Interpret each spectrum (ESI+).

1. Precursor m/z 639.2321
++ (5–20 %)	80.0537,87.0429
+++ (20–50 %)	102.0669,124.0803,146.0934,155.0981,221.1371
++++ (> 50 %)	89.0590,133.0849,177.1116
By mass alone: 89.0590 C4H9O2+, 87.0429 C4H7O2+. Formula: undetermined. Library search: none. It comes off at 4.5 min.

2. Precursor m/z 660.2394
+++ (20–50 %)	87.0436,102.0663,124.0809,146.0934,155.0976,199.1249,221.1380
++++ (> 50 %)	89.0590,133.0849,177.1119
By mass alone: 89.0590 C4H9O2+, 87.0436 C4H7O2+. Formula: undetermined. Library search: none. It comes off at 4.6 min.

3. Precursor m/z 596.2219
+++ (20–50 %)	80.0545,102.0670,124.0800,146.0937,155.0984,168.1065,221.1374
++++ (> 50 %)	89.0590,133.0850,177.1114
By mass alone: 89.0590 C4H9O2+. Formula: undetermined. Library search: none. It comes off at 4.6 min.

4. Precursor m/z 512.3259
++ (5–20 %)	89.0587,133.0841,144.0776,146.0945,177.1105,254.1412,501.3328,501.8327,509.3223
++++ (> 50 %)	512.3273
By mass alone: 89.0587 C4H9O2+. Formula: undetermined. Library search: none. It comes off at 6.5 min.

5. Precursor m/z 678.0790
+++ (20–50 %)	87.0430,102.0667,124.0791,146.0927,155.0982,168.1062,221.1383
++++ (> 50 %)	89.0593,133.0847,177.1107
By mass alone: 89.0593 C4H9O2+, 87.0430 C4H7O2+. Formula: undetermined. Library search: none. It comes off at 4.6 min.

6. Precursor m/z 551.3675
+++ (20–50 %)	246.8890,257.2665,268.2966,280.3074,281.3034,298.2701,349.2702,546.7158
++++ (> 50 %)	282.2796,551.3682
Best ion formula, uncertain: C33H52NaO5+. This ion alone may not settle the call. It comes off at 8.7 min.

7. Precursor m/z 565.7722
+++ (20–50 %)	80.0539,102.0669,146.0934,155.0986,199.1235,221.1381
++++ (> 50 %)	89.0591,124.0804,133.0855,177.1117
By mass alone: 89.0591 C4H9O2+. Formula: undetermined. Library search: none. It comes off at 4.5 min.

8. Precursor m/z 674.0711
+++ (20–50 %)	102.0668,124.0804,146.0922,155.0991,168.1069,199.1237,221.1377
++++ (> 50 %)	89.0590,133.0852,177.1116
By mass alone: 89.0590 C4H9O2+. Formula: undetermined. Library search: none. It comes off at 4.6 min.

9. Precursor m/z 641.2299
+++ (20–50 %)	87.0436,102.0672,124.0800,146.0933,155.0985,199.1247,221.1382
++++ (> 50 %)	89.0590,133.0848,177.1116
By mass alone: 89.0590 C4H9O2+, 87.0436 C4H7O2+. Formula: undetermined. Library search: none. It comes off at 4.6 min.

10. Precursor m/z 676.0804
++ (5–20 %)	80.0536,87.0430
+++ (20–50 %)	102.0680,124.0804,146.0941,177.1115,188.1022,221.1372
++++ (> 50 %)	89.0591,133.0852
By mass alone: 89.0591 C4H9O2+, 87.0430 C4H7O2+. Formula: undetermined. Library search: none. It comes off at 4.6 min.

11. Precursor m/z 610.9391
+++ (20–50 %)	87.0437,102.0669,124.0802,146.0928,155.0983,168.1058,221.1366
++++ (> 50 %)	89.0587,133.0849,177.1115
By mass alone: 89.0587 C4H9O2+, 87.0437 C4H7O2+. Formula: undetermined. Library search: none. It comes off at 4.6 min.

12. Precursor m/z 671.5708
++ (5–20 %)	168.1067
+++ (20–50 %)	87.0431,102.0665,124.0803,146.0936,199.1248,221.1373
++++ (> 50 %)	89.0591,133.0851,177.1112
By mass alone: 89.0591 C4H9O2+, 87.0431 C4H7O2+. Formula: undetermined. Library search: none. It comes off at 4.6 min.

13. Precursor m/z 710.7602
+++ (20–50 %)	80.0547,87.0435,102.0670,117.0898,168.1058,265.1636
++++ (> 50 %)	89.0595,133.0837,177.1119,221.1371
By mass alone: 89.0595 C4H9O2+, 87.0435 C4H7O2+. Formula: undetermined. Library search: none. It comes off at 4.6 min.

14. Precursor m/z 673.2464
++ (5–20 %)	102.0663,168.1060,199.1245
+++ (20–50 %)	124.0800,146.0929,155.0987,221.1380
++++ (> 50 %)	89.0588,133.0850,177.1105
Best ion formula, uncertain: C34H41O14+. The call may need more than this one scan. It comes off at 4.5 min.
Annotated peaks: 89.0588 = C4H9O2+ | 133.0850 = C6H13O3+

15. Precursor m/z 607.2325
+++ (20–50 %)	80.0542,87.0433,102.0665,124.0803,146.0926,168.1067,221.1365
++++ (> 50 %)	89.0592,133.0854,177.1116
By mass alone: 89.0592 C4H9O2+, 87.0433 C4H7O2+. Formula: undetermined. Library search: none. It comes off at 4.6 min.

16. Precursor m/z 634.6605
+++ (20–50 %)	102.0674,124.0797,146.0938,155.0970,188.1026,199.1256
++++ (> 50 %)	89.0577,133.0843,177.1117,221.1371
Formula: undetermined. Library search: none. It comes off at 4.6 min.

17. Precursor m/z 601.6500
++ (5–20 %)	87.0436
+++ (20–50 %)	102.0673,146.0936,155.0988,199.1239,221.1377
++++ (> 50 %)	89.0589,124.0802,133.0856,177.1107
By mass alone: 89.0589 C4H9O2+, 87.0436 C4H7O2+. Formula: undetermined. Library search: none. It comes off at 4.6 min.

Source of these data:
Species: Homo sapiens
Mass spectrometer: maXis impact HD
This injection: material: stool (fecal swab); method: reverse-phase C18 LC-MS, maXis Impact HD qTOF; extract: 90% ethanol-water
Project: American Gut Phase 1 - Metabolomics
